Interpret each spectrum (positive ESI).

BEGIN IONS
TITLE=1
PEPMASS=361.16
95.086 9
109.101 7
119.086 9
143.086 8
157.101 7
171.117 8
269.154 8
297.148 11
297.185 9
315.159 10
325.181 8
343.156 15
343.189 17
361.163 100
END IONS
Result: Low-mass fragments fit 171.117 C13H15+, 143.086 C11H11+, 119.086 C9H11+, 109.101 C8H13+, 95.086 C7H11+. tR 463 s.

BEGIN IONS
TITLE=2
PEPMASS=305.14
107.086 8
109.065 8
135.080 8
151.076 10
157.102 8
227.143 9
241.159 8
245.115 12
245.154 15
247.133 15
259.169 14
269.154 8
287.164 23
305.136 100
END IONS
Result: Low-mass fragments fit 151.076 C9H11O2+, 135.080 C9H11O+, 109.065 C7H9O+, 107.086 C8H11+. tR 475 s.

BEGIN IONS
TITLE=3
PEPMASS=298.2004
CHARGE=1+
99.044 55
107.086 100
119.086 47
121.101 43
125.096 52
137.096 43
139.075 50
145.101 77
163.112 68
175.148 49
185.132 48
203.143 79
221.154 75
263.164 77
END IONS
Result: Low-mass fragments fit 163.112 C11H15O+, 139.075 C8H11O2+, 137.096 C9H13O+, 125.096 C8H13O+, 121.101 C9H13+, 119.086 C9H11+, 107.086 C8H11+, 99.044 C5H7O2+. tR 464 s.

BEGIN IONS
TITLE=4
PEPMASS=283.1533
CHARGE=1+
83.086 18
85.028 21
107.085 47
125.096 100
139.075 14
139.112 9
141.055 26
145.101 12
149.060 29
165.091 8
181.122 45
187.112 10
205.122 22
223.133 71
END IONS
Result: Low-mass fragments fit 141.055 C7H9O3+, 139.112 C9H15O+, 125.096 C8H13O+, 107.085 C8H11+, 85.028 C4H5O2+, 83.086 C6H11+. tR 474 s.

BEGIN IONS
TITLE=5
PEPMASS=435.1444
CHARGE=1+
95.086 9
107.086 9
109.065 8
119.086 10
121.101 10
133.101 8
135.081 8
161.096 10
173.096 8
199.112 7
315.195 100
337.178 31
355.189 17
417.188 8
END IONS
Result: Low-mass fragments fit 135.081 C9H11O+, 121.101 C9H13+, 119.086 C9H11+, 109.065 C7H9O+, 107.086 C8H11+, 95.086 C7H11+. tR 468 s.

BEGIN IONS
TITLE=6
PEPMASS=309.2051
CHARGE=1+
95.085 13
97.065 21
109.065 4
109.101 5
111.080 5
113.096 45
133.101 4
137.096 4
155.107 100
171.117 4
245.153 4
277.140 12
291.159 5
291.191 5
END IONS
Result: The ion at 155.107 would be the monomer if this is a proton-bound dimer. Low-mass fragments fit 155.107 C9H15O2+, 113.096 C7H13O+, 111.080 C7H11O+, 109.101 C8H13+, 97.065 C6H9O+, 95.085 C7H11+. tR 471 s.

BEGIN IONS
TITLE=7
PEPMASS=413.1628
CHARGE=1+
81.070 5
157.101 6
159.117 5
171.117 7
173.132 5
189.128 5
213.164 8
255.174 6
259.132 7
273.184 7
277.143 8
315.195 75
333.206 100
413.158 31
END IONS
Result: Low-mass fragments fit 171.117 C13H15+, 159.117 C12H15+. tR 466 s.

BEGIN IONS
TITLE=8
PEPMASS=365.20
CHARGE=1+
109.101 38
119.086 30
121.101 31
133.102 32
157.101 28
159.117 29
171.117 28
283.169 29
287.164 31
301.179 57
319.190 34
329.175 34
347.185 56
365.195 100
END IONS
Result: Likely calcium adduct ion: CaC16H36NO3Cl+. A better scan would help confirm this. tR 472 s.

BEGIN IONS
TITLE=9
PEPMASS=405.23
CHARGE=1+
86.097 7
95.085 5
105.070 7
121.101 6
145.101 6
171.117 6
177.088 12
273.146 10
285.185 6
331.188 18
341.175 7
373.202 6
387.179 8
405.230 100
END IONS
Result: Low-mass fragments fit 171.117 C13H15+, 121.101 C9H13+, 105.070 C8H9+, 95.085 C7H11+, 86.097 C5H12N+. tR 477 s.

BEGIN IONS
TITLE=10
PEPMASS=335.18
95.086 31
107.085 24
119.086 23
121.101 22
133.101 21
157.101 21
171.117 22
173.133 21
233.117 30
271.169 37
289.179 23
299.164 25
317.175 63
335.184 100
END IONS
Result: Low-mass fragments fit 173.133 C13H17+, 171.117 C13H15+, 121.101 C9H13+, 119.086 C9H11+, 107.085 C8H11+, 95.086 C7H11+. tR 476 s.

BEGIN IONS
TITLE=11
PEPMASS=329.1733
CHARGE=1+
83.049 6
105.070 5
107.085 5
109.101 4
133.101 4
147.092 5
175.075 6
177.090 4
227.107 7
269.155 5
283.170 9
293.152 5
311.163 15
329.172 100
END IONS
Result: Low-mass fragments fit 147.092 C9H11N2+, 109.101 C8H13+, 107.085 C8H11+, 105.070 C8H9+, 83.049 C5H7O+. tR 474 s.

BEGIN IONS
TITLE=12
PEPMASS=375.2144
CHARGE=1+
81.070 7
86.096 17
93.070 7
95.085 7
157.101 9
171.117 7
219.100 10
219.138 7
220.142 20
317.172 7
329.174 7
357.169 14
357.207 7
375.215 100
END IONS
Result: Low-mass fragments fit 171.117 C13H15+, 95.085 C7H11+, 93.070 C7H9+, 86.096 C5H12N+, 81.070 C6H9+. tR 475 s.

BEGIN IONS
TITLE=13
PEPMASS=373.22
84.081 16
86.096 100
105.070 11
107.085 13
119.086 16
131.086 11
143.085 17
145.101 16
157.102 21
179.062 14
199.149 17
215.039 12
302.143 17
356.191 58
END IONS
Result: Low-mass fragments fit 143.085 C11H11+, 131.086 C10H11+, 119.086 C9H11+, 107.085 C8H11+, 105.070 C8H9+, 86.096 C5H12N+, 84.081 C5H10N+. tR 468 s.

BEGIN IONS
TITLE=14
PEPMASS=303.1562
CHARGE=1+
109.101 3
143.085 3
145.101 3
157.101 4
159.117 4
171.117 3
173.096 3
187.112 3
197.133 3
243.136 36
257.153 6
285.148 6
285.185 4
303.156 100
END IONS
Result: Low-mass fragments fit 159.117 C12H15+, 109.101 C8H13+. tR 464 s.

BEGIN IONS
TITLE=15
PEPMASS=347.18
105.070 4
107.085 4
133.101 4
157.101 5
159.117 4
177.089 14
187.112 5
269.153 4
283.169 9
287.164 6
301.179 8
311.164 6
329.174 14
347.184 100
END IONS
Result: Low-mass fragments fit 159.117 C12H15+, 107.085 C8H11+, 105.070 C8H9+. tR 474 s.

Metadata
Source given for the study: environmental samples
MS platform: Q Exactive
Latitude and longitude as deposited: 34.85 N, 121.60 W
Method: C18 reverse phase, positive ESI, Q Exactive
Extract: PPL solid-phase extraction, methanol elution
Material: seawater dissolved organic matter
Dataset: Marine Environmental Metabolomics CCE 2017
